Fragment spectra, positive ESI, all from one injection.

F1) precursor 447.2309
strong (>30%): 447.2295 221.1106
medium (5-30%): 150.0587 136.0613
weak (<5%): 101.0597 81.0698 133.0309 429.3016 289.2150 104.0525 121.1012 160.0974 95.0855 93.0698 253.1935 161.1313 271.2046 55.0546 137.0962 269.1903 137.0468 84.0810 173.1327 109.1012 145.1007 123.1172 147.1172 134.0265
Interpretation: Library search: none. Tentative formulas, best first: C24H35N2O4S+ (77% of fragment height). Small ions: 173.1327 C13H17+, 147.1172 C11H15+, 145.1007 C11H13+, 137.0962 C9H13O+, 123.1172 C9H15+, 121.1012 C9H13+, 109.1012 C8H13+, 101.0597 C5H9O2+, 95.0855 C7H11+, 93.0698 C7H9+, 84.0810 C5H10N+, 81.0698 C6H9+, 55.0546 C4H7+. Elutes at 4.3 min.

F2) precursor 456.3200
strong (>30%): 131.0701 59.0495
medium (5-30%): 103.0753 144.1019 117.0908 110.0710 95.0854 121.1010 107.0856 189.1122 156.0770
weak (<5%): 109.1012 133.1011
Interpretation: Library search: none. No formula scored well. Small ions: 144.1019 C7H14NO2+, 131.0701 C6H11O3+, 121.1010 C9H13+, 117.0908 C6H13O2+, 110.0710 C5H8N3+, 107.0856 C8H11+, 103.0753 C5H11O2+, 95.0854 C7H11+, 59.0495 C3H7O+. Elutes at 4.3 min.

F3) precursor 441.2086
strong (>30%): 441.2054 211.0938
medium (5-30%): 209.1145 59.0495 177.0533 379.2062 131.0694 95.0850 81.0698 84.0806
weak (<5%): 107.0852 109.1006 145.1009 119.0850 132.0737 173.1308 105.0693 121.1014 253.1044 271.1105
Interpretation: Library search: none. No formula scored well. Small ions: 145.1009 C11H13+, 119.0850 C9H11+, 109.1006 C8H13+, 107.0852 C8H11+, 95.0850 C7H11+, 84.0806 C5H10N+, 81.0698 C6H9+, 59.0495 C3H7O+. Elutes at 4.3 min.

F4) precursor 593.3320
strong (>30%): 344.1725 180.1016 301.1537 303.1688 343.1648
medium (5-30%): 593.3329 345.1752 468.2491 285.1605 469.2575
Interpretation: [M+H]+ of C33H44N4O6; best candidate, uncertain: Urobilinogen, CCC1=C(C)C(Cc2[nH]c(Cc3[nH]c(CC4NC(=O)C(C)=C4CC)c(C)c3CCC(=O)O)c(CCC(=O)O)c2C)NC1=O. Class: Tetrapyrroles and derivatives. Elutes at 4.3 min.
Annotated peaks: 180.1016 = C10H14NO2+; 285.1605 = C17H21N2O2+; 301.1537 = C17H21N2O3+; 303.1688 = C17H23N2O3+; 343.1648 = C19H23N2O4+; 344.1725 = C19H24N2O4+•; 468.2491 = C26H34N3O5+ (C7H11NO lost); 469.2575 = C28H37O6+ (C5H8N4 lost); 593.3329 = precursor
Ranked candidates for C33H44N4O6 [M+H]+: Urobilinogen, CCC1=C(C)C(Cc2[nH]c(Cc3[nH]c(CC4NC(=O)C(C)=C4CC)c(C)c3CCC(=O)O)c(CCC(=O)O)c2C)NC1=O: 0.59; CCC=C(C)C(Cc1[nH]c(C=C2N=C(CC3NC(=O)C(C)=C3CC)C(C)=C2CCC(=O)O)c(CCC(=O)O)c1C)NC=O: 0.05; none of these: 0.36

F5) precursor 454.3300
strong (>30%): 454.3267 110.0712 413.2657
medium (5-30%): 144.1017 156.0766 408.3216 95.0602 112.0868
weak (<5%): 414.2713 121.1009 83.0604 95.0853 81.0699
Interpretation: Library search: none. No formula scored well. Small ions: 156.0766 C6H10N3O2+, 144.1017 C7H14NO2+, 121.1009 C9H13+, 112.0868 C5H10N3+, 110.0712 C5H8N3+, 95.0602 C5H7N2+. Often a marker: 110.0712 (histidine immonium); isomers are possible. Elutes at 4.3 min.

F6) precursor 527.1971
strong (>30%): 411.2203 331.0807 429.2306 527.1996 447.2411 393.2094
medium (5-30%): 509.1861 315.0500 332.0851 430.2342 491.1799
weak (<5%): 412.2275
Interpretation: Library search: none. No formula scored well. Neutral losses: H2O to 509.1861, SO3 to 447.2411. Elutes at 4.3 min.

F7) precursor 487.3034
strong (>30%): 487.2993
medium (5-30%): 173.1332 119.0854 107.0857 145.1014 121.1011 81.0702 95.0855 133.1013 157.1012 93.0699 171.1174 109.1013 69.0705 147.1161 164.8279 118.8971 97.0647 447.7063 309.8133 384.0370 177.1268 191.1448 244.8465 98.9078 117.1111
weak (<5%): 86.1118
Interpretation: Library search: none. No formula scored well. Small ions: 171.1174 C13H15+, 157.1012 C12H13+, 147.1161 C11H15+, 145.1014 C11H13+, 133.1013 C10H13+, 121.1011 C9H13+, 119.0854 C9H11+, 109.1013 C8H13+, 107.0857 C8H11+, 97.0647 C6H9O+, 95.0855 C7H11+, 93.0699 C7H9+, 81.0702 C6H9+, 69.0705 C5H9+. Elutes at 4.3 min.

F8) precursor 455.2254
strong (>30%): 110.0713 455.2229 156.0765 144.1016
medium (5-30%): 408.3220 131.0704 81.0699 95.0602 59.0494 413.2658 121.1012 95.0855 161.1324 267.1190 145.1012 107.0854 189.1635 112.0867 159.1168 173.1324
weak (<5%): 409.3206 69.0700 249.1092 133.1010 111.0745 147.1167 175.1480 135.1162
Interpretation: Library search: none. No formula scored well. Small ions: 173.1324 C13H17+, 161.1324 C12H17+, 159.1168 C12H15+, 156.0765 C6H10N3O2+, 145.1012 C11H13+, 144.1016 C7H14NO2+, 131.0704 C6H11O3+, 121.1012 C9H13+, 112.0867 C5H10N3+, 110.0713 C5H8N3+, 107.0854 C8H11+, 95.0855 C7H11+, 95.0602 C5H7N2+, 81.0699 C6H9+, 59.0494 C3H7O+. Often a marker: 110.0713 (histidine immonium); isomers are possible. Elutes at 4.3 min.

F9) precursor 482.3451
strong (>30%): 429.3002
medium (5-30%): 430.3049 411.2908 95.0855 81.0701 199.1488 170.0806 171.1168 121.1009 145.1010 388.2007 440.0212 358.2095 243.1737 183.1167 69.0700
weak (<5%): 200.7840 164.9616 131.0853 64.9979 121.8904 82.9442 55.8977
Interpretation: Ion C27H48NO6+, likely [M+NH4]+ of C27H44O6; structure open. Class: Steroids and steroid derivatives. Elutes at 4.3 min.
Annotated peaks: 69.0700 = C5H9+; 81.0701 = C6H9+; 95.0855 = C7H11+; 121.1009 = C9H13+; 131.0853 = C10H11+; 145.1010 = C11H13+; 170.0806 = C8H12NO3+; 171.1168 = C13H15+; 183.1167 = C14H15+; 199.1488 = C15H19+; 243.1737 = C17H23O+; 411.2908 = C27H39O3+ (H9NO3 lost); 429.3002 = C27H41O4+ (2 H2O + NH3 lost)
Ranked candidates for C27H44O6 [M+NH4]+: Ecdysone, CC(C(O)CCC(C)(C)O)C1CCC2(O)C3=CC(=O)C4CC(O)C(O)CC4(C)C3CCC12C: 0.13; CC(=CCCC(C)C1CCC2C3C(O)C(O)C4CC(O)CCC4(C)C3CC(O)C12C)C(=O)O: 0.04; CC(CCCC(C)C1CCC2C3C(CCC12C)C1(C)CCC(O)(O)CC1=CC3(O)O)C(=O)O: 0.03; none of these: 0.80

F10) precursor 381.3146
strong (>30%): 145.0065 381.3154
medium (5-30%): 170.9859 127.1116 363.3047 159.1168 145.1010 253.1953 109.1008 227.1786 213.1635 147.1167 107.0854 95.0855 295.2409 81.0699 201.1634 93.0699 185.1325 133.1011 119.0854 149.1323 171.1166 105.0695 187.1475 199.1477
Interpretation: Composition C27H41O+; not identified further. Elutes at 4.3 min.

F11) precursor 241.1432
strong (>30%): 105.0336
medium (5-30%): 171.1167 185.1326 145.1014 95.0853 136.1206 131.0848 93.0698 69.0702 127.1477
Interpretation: Best ion formula, uncertain: C13H21O4+. A better scan would help confirm this. Elutes at 4.3 min.
Annotated peaks: 69.0702 = C5H9+ (C8H12O4 lost); 93.0698 = C7H9+ (C6H12O4 lost); 95.0853 = C7H11+ (C6H10O4 lost); 105.0336 = C7H5O+ (C6H16O3 lost); 127.1477 = C9H19+ (C4H2O4 lost); 131.0848 = C10H11+ (C3H10O4 lost); 145.1014 = C11H13+ (C2H8O4 lost)
Ranked candidates for C13H20O4 [M+H]+: CC12CCC(O)C(CCC(=O)O)C1CCC2=O: 0.16; C=CC1OC1(C)C1C(OC)C(O)CCC12CO2: 0.04; C=C1C(OCOC)CC2=CC(O)C(O)CC12C: 0.03; none of these: 0.77

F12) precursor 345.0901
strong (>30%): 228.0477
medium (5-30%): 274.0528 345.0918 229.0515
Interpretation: Ion C17H17N2O4S+, likely [M+H]+ of C17H16N2O4S; structure open. A better scan would help confirm this. Elutes at 4.4 min.
Annotated peaks: 228.0477 = C13H10NOS+ (C4H7NO3 lost); 274.0528 = C14H12NO3S+ (C3H5NO lost); 345.0918 = precursor

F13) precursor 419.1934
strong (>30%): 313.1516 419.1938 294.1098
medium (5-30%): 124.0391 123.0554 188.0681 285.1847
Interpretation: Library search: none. Tentative formulas, best first: C23H28N2NaO4+ (91% of fragment height). Small ions: 124.0391 C6H6NO2+, 123.0554 C6H7N2O+. Elutes at 4.5 min.

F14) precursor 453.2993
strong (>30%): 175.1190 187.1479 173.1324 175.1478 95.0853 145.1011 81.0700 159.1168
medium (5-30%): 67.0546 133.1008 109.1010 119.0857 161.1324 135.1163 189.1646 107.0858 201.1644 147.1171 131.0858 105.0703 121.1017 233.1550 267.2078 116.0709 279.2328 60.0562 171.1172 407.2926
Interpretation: Composition C29H41O4+; not identified further. This ion alone may not settle the call. Elutes at 4.5 min.
Annotated peaks: 67.0546 = C5H7+; 81.0700 = C6H9+; 95.0853 = C7H11+; 105.0703 = C8H9+; 107.0858 = C8H11+; 109.1010 = C8H13+; 119.0857 = C9H11+; 121.1017 = C9H13+; 131.0858 = C10H11+; 133.1008 = C10H13+; 135.1163 = C10H15+; 145.1011 = C11H13+; 147.1171 = C11H15+; 159.1168 = C12H15+; 161.1324 = C12H17+; 171.1172 = C13H15+; 173.1324 = C13H17+; 175.1478 = C13H19+; 187.1479 = C14H19+; 201.1644 = C15H21+; 279.2328 = C18H31O2+ (C11H10O2 lost); 407.2926 = C28H39O2+ (CH2O2 lost)

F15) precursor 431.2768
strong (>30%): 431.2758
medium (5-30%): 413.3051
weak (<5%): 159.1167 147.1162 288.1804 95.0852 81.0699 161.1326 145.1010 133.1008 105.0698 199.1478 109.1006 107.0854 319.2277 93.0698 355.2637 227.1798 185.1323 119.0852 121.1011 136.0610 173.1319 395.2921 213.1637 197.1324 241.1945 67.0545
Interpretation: Ion C24H40NaO5+, likely [M+Na]+ of C24H40O5; structure open. Class: Steroids and steroid derivatives. Elutes at 4.5 min.
Annotated peaks: 67.0545 = C5H7+; 81.0699 = C6H9+; 93.0698 = C7H9+; 95.0852 = C7H11+; 105.0698 = C8H9+; 107.0854 = C8H11+; 109.1006 = C8H13+; 119.0852 = C9H11+; 121.1011 = C9H13+; 133.1008 = C10H13+; 145.1010 = C11H13+; 147.1162 = C11H15+; 159.1167 = C12H15+; 161.1326 = C12H17+; 173.1319 = C13H17+; 185.1323 = C14H17+; 197.1324 = C15H17+; 199.1478 = C15H19+; 213.1637 = C16H21+; 227.1798 = C17H23+; 241.1945 = C18H25+ (C6H15NaO5 lost); 319.2277 = C20H31O3+ (C4H9NaO2 lost); 355.2637 = C24H35O2+ (H5NaO3 lost); 431.2758 = precursor
Ranked candidates for C24H40O5 [M+Na]+: cholic acid, CC(CCC(=O)O)C1CCC2C3C(O)CC4CC(O)CCC4(C)C3CC(O)C12C: 0.22; CC(C(=O)OCCO)C1CCC2C3C(O)CC4CC(O)CCC4(C)C3CCC12C: 0.05; 3alpha,11beta,12beta-Trihydroxy-5beta-cholan-24-oic Acid, CC(CCC(=O)O)C1CCC2C3CCC4CC(O)CCC4(C)C3C(O)C(O)C12C: 0.04; 6a,12a-Dihydroxylithocholic acid, CC(CCC(=O)O)C1CCC2C3CC(O)C4CC(O)CCC4(C)C3CC(O)C12C: 0.04; 1,3,12-Trihydroxycholan-24-oic acid, CC(CCC(=O)O)C1CCC2C3CCC4CC(O)CC(O)C4(C)C3CC(O)C12C: 0.03; none of these: 0.62

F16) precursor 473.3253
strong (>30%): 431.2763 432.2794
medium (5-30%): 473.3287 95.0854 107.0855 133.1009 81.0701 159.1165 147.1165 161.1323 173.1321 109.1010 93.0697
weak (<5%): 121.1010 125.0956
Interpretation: Ion C29H45O5+, likely [M+H]+ of C29H44O5; structure open. Elutes at 4.5 min.

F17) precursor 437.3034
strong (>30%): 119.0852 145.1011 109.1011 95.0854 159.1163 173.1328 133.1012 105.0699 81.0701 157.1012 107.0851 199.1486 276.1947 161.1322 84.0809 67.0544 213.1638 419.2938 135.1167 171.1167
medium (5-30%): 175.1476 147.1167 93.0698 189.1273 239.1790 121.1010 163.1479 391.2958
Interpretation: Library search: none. Tentative formulas, best first: C21H45N2O5S+ (96% of fragment height). Neutral losses: H2O to 419.2938. Small ions: 173.1328 C13H17+, 171.1167 C13H15+, 163.1479 C12H19+, 161.1322 C12H17+, 159.1163 C12H15+, 157.1012 C12H13+, 147.1167 C11H15+, 145.1011 C11H13+, 135.1167 C10H15+, 133.1012 C10H13+, 121.1010 C9H13+, 119.0852 C9H11+, 109.1011 C8H13+, 107.0851 C8H11+, 105.0699 C8H9+, 95.0854 C7H11+, 93.0698 C7H9+, 84.0809 C5H10N+, 81.0701 C6H9+, 67.0544 C5H7+. Often a marker: 84.0809 (lysine or pipecolate immonium); isomers are possible. Elutes at 4.5 min.

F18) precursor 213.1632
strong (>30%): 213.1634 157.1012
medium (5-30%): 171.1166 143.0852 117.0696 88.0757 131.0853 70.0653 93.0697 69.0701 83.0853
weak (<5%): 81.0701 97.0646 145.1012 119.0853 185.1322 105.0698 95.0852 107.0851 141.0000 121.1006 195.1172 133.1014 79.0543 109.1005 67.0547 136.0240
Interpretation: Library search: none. No formula scored well. Neutral losses: C2H4 to 185.1322, C3H6 to 171.1166, C4H8 to 157.1012, C5H8 to 145.1012. Small ions: 171.1166 C13H15+, 157.1012 C12H13+, 145.1012 C11H13+, 143.0852 C11H11+, 133.1014 C10H13+, 131.0853 C10H11+, 121.1006 C9H13+, 119.0853 C9H11+, 117.0696 C9H9+, 109.1005 C8H13+, 107.0851 C8H11+, 105.0698 C8H9+, 95.0852 C7H11+, 93.0697 C7H9+, 83.0853 C6H11+, 81.0701 C6H9+, 79.0543 C6H7+, 69.0701 C5H9+, 67.0547 C5H7+. Elutes at 4.5 min.

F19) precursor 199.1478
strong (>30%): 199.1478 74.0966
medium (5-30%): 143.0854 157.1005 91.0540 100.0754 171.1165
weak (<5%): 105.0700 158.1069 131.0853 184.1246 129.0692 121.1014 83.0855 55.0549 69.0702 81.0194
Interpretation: Best ion formula, uncertain: C15H19+. Elutes at 4.5 min.
Annotated peaks: 55.0549 = C4H7+ (C11H12 lost); 69.0702 = C5H9+ (C10H10 lost); 83.0855 = C6H11+ (C9H8 lost); 91.0540 = C7H7+ (C8H12 lost); 105.0700 = C8H9+ (C7H10 lost); 121.1014 = C9H13+ (C6H6 lost); 129.0692 = C10H9+ (C5H10 lost); 131.0853 = C10H11+ (C5H8 lost); 143.0854 = C11H11+ (C4H8 lost); 157.1005 = C12H13+ (C3H6 lost); 171.1165 = C13H15+ (C2H4 lost); 199.1478 = precursor

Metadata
Organism or sample type: Mus musculus
Mass spectrometer: Q Exactive
Material: stool
Treatment: BBS (control)
Extract: methanol-water (1:1)
Time: surgery
Latitude and longitude as deposited: 42.06 N, 87.67 W
Method: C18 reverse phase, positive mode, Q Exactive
Sleep: ad libitum
Strain: C57BL/6N
Dataset: ONR Primary - Stool
MassIVE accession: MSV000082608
